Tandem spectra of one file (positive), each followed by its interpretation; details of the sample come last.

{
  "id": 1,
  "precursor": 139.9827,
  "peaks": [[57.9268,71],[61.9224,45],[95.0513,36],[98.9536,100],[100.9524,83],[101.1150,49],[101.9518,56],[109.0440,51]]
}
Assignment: Likely inorganic or metal-containing ion. This scan alone may not settle the call. RT 13.2 min. CE 15.

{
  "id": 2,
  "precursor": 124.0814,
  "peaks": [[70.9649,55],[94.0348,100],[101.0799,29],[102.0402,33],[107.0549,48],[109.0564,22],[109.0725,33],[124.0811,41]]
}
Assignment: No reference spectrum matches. No confident formula. Neutral losses: NH3 to 107.0549. RT 13.2 min. CE 15.

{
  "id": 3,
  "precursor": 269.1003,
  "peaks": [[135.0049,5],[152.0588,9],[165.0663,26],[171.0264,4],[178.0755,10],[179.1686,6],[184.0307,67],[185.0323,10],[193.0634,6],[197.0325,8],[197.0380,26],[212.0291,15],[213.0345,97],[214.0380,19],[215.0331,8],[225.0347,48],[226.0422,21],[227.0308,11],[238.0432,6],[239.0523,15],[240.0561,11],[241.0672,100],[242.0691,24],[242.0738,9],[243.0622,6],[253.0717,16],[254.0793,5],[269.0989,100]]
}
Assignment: [M+H]+ of C17H16OS; best candidate, uncertain: 2,4-Diethyl-thioxanthen-9-one, CCc1cc(CC)c2sc3ccccc3c(=O)c2c1. Likely class: Benzothiophenes. This scan alone may not settle the call. RT 13.2 min. CE 15.
Annotated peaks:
m/z 269.0989 C17H17OS+ precursor
m/z 241.0672 C15H13OS+ loss of C2H4
m/z 239.0523 C15H11OS+ loss of C2H6
m/z 225.0347 C14H9OS+ loss of C3H8
m/z 213.0345 C13H9OS+ loss of C4H8
m/z 193.0634 C14H9O+ loss of C3H8S
m/z 171.0264 C11H7S+ loss of C6H10O
Candidates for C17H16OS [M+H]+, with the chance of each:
2,4-Diethyl-thioxanthen-9-one, CCc1cc(CC)c2sc3ccccc3c(=O)c2c1, p=0.59
1,2-diethylthioxanthen-9-one, CCc1ccc2sc3ccccc3c(=O)c2c1CC, p=0.03
something else, p=0.38

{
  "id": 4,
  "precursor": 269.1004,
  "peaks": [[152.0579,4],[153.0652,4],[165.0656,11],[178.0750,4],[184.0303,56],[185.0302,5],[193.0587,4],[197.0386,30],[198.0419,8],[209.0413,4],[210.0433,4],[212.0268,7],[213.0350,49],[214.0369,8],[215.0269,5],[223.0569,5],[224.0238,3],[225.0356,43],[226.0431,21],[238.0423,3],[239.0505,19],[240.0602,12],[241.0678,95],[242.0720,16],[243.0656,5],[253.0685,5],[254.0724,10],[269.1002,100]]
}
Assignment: [M+H]+ of C17H16OS; best candidate, uncertain: 2,4-Diethyl-thioxanthen-9-one, CCc1cc(CC)c2sc3ccccc3c(=O)c2c1. Likely class: Benzothiophenes. This scan alone may not settle the call. RT 13.2 min. CE 15.
Annotated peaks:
m/z 269.1002 C17H17OS+ precursor
m/z 253.0685 C16H13OS+ loss of CH4
m/z 241.0678 C15H13OS+ loss of C2H4
m/z 239.0505 C15H11OS+ loss of C2H6
m/z 225.0356 C14H9OS+ loss of C3H8
m/z 223.0569 C15H11S+ loss of C2H6O
m/z 213.0350 C13H9OS+ loss of C4H8
Candidates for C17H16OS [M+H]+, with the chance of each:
2,4-Diethyl-thioxanthen-9-one, CCc1cc(CC)c2sc3ccccc3c(=O)c2c1, p=0.59
1,2-diethylthioxanthen-9-one, CCc1ccc2sc3ccccc3c(=O)c2c1CC, p=0.03
something else, p=0.38

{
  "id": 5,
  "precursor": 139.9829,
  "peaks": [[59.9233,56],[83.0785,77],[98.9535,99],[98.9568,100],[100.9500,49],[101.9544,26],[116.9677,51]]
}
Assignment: Likely inorganic or metal-containing ion. This scan alone may not settle the call. RT 13.2 min. CE 15.

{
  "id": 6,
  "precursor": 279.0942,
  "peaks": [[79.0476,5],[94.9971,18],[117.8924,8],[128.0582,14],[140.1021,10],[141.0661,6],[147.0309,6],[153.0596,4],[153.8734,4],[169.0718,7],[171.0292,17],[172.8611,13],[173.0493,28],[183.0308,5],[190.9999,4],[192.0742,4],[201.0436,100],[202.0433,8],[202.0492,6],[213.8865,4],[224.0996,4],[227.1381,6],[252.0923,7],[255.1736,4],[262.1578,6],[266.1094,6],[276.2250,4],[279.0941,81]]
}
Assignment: [M+H]+ of C18H15OP; best candidate, uncertain: Triphenylphosphine oxide, O=P(c1ccccc1)(c1ccccc1)c1ccccc1. Likely class: Benzene and substituted derivatives. RT 13.2 min. CE 15.
Annotated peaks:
m/z 279.0941 C18H16OP+ precursor
m/z 201.0436 C12H10OP+ loss of C6H6
Candidates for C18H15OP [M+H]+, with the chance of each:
Triphenylphosphine oxide, O=P(c1ccccc1)(c1ccccc1)c1ccccc1, p=0.65
something else, p=0.35

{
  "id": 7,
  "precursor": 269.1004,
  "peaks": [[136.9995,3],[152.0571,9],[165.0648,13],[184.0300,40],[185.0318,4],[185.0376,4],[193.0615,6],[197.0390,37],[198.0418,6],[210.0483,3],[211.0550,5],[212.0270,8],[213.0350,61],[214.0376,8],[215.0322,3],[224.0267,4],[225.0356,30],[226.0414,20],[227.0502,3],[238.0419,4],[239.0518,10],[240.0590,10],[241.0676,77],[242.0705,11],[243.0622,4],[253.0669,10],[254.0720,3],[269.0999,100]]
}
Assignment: [M+H]+ of C17H16OS; best candidate, uncertain: 2,4-Diethyl-thioxanthen-9-one, CCc1cc(CC)c2sc3ccccc3c(=O)c2c1. Likely class: Benzothiophenes. This scan alone may not settle the call. RT 13.2 min. CE 15.
Annotated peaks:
m/z 269.0999 C17H17OS+ precursor
m/z 253.0669 C16H13OS+ loss of CH4
m/z 241.0676 C15H13OS+ loss of C2H4
m/z 239.0518 C15H11OS+ loss of C2H6
m/z 227.0502 C14H11OS+ loss of C3H6
m/z 225.0356 C14H9OS+ loss of C3H8
m/z 213.0350 C13H9OS+ loss of C4H8
m/z 211.0550 C14H11S+ loss of C3H6O
m/z 197.0390 C13H9S+ loss of C4H8O
Candidates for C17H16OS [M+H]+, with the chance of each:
2,4-Diethyl-thioxanthen-9-one, CCc1cc(CC)c2sc3ccccc3c(=O)c2c1, p=0.59
1,2-diethylthioxanthen-9-one, CCc1ccc2sc3ccccc3c(=O)c2c1CC, p=0.03
something else, p=0.38

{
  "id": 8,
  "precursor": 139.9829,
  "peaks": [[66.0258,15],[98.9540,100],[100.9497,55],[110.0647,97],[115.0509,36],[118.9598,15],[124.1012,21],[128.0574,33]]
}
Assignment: Likely inorganic or metal-containing ion. This scan alone may not settle the call. RT 13.2 min. CE 15.

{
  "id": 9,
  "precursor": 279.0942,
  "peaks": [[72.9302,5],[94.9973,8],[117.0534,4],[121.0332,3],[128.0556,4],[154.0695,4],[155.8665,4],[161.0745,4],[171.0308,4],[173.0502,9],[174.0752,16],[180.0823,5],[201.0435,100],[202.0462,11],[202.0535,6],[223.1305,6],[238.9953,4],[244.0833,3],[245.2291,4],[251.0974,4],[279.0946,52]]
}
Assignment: [M+H]+ of C18H15OP; best candidate, uncertain: Triphenylphosphine oxide, O=P(c1ccccc1)(c1ccccc1)c1ccccc1. Likely class: Benzene and substituted derivatives. RT 13.2 min. CE 15.
Annotated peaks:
m/z 279.0946 C18H16OP+ precursor
m/z 201.0435 C12H10OP+ loss of C6H6
Candidates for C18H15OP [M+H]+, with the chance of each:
Triphenylphosphine oxide, O=P(c1ccccc1)(c1ccccc1)c1ccccc1, p=0.62
something else, p=0.38

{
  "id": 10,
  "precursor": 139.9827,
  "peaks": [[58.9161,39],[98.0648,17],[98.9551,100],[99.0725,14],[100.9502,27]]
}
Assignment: Likely inorganic or metal-containing ion. This scan alone may not settle the call. RT 13.2 min. CE 15.

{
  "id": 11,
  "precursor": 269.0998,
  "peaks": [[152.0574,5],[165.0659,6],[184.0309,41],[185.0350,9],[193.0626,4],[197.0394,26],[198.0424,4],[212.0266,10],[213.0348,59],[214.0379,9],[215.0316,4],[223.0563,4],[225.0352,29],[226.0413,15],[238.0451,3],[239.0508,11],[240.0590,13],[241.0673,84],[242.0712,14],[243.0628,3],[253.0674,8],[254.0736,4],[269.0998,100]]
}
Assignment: [M+H]+ of C17H16OS; best candidate, uncertain: 2,4-Diethyl-thioxanthen-9-one, CCc1cc(CC)c2sc3ccccc3c(=O)c2c1. Likely class: Benzothiophenes. This scan alone may not settle the call. RT 13.3 min. CE 15.
Annotated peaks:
m/z 269.0998 C17H17OS+ precursor
m/z 253.0674 C16H13OS+ loss of CH4
m/z 241.0673 C15H13OS+ loss of C2H4
m/z 239.0508 C15H11OS+ loss of C2H6
m/z 225.0352 C14H9OS+ loss of C3H8
m/z 223.0563 C15H11S+ loss of C2H6O
m/z 213.0348 C13H9OS+ loss of C4H8
m/z 197.0394 C13H9S+ loss of C4H8O
m/z 193.0626 C14H9O+ loss of C3H8S
Candidates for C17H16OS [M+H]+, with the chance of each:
2,4-Diethyl-thioxanthen-9-one, CCc1cc(CC)c2sc3ccccc3c(=O)c2c1, p=0.59
1,2-diethylthioxanthen-9-one, CCc1ccc2sc3ccccc3c(=O)c2c1CC, p=0.03
something else, p=0.38

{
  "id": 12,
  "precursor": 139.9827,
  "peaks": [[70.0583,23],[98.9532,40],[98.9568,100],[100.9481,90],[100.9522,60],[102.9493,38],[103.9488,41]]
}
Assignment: Likely inorganic or metal-containing ion. This scan alone may not settle the call. RT 13.3 min. CE 15.

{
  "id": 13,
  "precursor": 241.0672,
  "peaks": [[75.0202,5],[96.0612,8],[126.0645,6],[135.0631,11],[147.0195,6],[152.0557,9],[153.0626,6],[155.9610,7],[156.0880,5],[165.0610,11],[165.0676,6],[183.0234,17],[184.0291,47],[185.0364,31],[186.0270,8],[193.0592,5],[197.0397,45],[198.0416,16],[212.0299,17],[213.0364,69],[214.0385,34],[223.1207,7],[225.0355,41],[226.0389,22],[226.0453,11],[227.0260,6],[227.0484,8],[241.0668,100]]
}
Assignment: Ion C15H13OS+, likely [M+H]+ of C15H12OS; structure open. RT 13.3 min. CE 15.

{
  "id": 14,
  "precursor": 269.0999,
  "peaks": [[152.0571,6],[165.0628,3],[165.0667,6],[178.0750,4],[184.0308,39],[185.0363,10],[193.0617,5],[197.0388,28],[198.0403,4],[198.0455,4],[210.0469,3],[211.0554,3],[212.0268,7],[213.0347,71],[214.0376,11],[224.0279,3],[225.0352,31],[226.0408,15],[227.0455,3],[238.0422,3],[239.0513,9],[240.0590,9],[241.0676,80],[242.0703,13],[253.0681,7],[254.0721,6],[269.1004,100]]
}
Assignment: [M+H]+ of C17H16OS; best candidate, uncertain: 2,4-Diethyl-thioxanthen-9-one, CCc1cc(CC)c2sc3ccccc3c(=O)c2c1. Likely class: Benzothiophenes. This scan alone may not settle the call. RT 13.3 min. CE 15.
Annotated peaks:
m/z 269.1004 C17H17OS+ precursor
m/z 253.0681 C16H13OS+ loss of CH4
m/z 241.0676 C15H13OS+ loss of C2H4
m/z 239.0513 C15H11OS+ loss of C2H6
m/z 225.0352 C14H9OS+ loss of C3H8
m/z 213.0347 C13H9OS+ loss of C4H8
m/z 197.0388 C13H9S+ loss of C4H8O
Candidates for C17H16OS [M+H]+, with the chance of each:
2,4-Diethyl-thioxanthen-9-one, CCc1cc(CC)c2sc3ccccc3c(=O)c2c1, p=0.59
1,2-diethylthioxanthen-9-one, CCc1ccc2sc3ccccc3c(=O)c2c1CC, p=0.03
something else, p=0.38

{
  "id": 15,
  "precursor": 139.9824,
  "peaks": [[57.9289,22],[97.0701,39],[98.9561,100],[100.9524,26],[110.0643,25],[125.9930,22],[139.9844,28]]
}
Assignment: Likely inorganic or metal-containing ion. This scan alone may not settle the call. RT 13.3 min. CE 15.

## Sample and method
Instrument: Waters SYNAPT G2-S
